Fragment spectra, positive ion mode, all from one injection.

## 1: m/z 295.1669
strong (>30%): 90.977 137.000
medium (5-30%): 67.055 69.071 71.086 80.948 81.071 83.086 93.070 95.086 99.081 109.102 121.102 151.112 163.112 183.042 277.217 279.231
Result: Small ions: 121.102 C9H13+, 109.102 C8H13+, 95.086 C7H11+, 81.071 C6H9+, 71.086 C5H11+. RT 4.7 min.

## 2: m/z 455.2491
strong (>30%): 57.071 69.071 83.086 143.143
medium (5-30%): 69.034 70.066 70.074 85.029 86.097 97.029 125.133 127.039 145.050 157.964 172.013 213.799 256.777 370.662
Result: Small ions: 143.143 C9H19O+, 125.133 C9H17+, 97.029 C5H5O2+, 85.029 C4H5O2+, 83.086 C6H11+. RT 2.9 min.

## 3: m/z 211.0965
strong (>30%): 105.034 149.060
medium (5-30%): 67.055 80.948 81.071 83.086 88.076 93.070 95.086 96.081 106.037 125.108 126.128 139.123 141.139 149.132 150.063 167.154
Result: Fragment formulas: 149.060 C9H9O2+, 105.034 C7H5O+, 95.086 C7H11+, 81.071 C6H9+. Ion C11H15O4+, likely [M+H]+ of C11H14O4; structure open. RT 4.9 min.
Structure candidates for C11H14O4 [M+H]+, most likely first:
2-(2-Hydroxyethoxy)ethyl benzoate, O=C(OCCOCCO)c1ccccc1, p=25%
none of these, p=75%

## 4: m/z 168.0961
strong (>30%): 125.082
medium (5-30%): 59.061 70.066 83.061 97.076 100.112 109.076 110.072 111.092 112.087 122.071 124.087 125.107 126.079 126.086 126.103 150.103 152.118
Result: Ion C7H11N4O+, likely [M+H]+ of C7H10N4O; structure open. The selected precursor is its M+1 isotope peak. RT 7.9 min.

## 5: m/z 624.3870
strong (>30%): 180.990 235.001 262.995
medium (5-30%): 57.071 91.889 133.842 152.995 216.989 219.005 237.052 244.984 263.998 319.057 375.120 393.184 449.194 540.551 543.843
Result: Assigned ions: 262.995 C8H8O8P+, 244.984 C8H6O7P+, 237.052 C8H14O6P+, 235.001 C7H8O7P+, 219.005 C7H8O6P+, 180.990 C4H6O6P+. Tentative composition C30H59NO10P+. RT 6.8 min.

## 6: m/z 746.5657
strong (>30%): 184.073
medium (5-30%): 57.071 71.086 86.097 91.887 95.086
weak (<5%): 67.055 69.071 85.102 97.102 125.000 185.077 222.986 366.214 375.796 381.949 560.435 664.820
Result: Small ions: 95.086 C7H11+, 86.097 C5H12N+, 71.086 C5H11+. RT 7.2 min.

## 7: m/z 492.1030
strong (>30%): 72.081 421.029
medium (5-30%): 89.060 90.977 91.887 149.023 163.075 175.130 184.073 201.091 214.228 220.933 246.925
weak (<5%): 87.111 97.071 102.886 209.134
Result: Small ions: 149.023 C8H5O3+, 89.060 C4H9O2+. RT 4.6 min.

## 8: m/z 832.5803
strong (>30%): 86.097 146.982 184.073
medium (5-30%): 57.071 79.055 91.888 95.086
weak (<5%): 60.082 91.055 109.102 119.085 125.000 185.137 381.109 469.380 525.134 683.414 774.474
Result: Assigned ions: 146.982 C2H5NaO4P+, 95.086 C7H11+, 86.097 C5H12N+, 79.055 C6H7+, 60.082 C3H10N+, 57.071 C4H9+. Tentative composition C46H84NNaO8P+. RT 6.9 min.

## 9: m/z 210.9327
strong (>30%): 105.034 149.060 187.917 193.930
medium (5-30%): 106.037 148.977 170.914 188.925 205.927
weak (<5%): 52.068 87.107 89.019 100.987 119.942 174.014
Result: Likely inorganic or metal-containing ion. RT 9.8 min.

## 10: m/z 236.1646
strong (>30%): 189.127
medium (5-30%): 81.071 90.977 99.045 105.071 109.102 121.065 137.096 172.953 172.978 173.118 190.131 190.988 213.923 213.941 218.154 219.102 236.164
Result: Neutral losses: H2O to 218.154. Fragment formulas: 189.127 C13H17O+, 137.096 C9H13O+, 121.065 C8H9O+. Tentatively N-Bisdesmethyl Tramadol, COc1cccc(C2(O)CCCCC2CN)c1 (C14H21NO2, [M+H]+). RT 2.7 min.
Structure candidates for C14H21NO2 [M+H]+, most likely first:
N-Bisdesmethyl Tramadol, COc1cccc(C2(O)CCCCC2CN)c1, p=63%
none of these, p=37%

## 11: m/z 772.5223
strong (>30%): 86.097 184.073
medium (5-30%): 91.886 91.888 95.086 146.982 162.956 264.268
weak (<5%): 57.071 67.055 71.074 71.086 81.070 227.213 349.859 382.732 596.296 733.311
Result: Small ions: 95.086 C7H11+, 86.097 C5H12N+. RT 6.6 min.

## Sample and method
Species: Homo sapiens
Acquired on: Q Exactive
Study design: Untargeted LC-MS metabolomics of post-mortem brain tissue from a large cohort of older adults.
Run details: material: brain tissue
Study: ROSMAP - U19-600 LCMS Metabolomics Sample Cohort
